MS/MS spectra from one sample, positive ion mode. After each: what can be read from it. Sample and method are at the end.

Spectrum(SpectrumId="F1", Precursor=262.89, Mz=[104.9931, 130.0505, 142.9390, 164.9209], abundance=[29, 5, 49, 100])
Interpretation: Reads as inorganic or metal-containing ion. (p = 0.80). Retention 1038 s.

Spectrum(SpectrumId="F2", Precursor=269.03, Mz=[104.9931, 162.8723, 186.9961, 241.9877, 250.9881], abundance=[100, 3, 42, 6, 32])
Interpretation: Reads as inorganic or metal-containing ion. A better scan would help confirm this. (p = 0.78). Retention 1025 s.

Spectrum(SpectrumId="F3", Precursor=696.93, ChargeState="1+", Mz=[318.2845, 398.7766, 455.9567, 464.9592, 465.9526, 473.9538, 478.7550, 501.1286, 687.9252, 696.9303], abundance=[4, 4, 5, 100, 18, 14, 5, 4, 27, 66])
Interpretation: Reads as inorganic or metal-containing ion. (p = 0.80). Retention 1031 s.

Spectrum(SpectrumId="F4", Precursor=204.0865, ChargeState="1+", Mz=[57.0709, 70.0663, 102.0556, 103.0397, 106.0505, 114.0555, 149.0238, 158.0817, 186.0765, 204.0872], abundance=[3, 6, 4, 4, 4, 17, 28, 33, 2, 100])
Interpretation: Fragments with one fitting formula: 158.0817 C7H12NO3+, 114.0555 C5H8NO2+, 106.0505 C3H8NO3+, 103.0397 C4H7O3+, 102.0556 C4H8NO2+, 57.0709 C4H9+. Retention 1030 s.

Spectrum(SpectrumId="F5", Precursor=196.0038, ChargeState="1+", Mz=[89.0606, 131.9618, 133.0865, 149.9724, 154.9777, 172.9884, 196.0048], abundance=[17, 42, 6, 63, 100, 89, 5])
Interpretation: Reads as inorganic or metal-containing ion. (p = 0.80). Retention 1032 s.

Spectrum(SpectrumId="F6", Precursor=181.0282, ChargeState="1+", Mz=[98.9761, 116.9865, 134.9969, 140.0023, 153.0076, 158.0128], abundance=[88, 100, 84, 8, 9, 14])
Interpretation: Probably not a sample metabolite as such: calcium adduct ion, CaC6H9N2O2+. (p = 0.89). Retention 1028 s.

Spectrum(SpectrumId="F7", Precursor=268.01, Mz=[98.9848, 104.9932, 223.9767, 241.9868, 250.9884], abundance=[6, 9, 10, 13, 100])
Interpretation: Reads as inorganic or metal-containing ion. (p = 0.80). Retention 1029 s.

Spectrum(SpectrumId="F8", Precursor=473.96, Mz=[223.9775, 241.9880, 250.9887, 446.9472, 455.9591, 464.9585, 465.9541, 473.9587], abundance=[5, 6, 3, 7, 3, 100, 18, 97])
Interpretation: Reads as inorganic or metal-containing ion. (p = 0.80). Retention 1028 s.

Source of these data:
Sample origin: Avena barbata
Instrument: Q Exactive
Preparation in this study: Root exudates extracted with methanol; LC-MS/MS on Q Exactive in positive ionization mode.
Sample: extract: methanol; setting: hydroponic culture; material: root exudate; method: positive mode, MS/MS, Q Exactive; time: 3 weeks
Study: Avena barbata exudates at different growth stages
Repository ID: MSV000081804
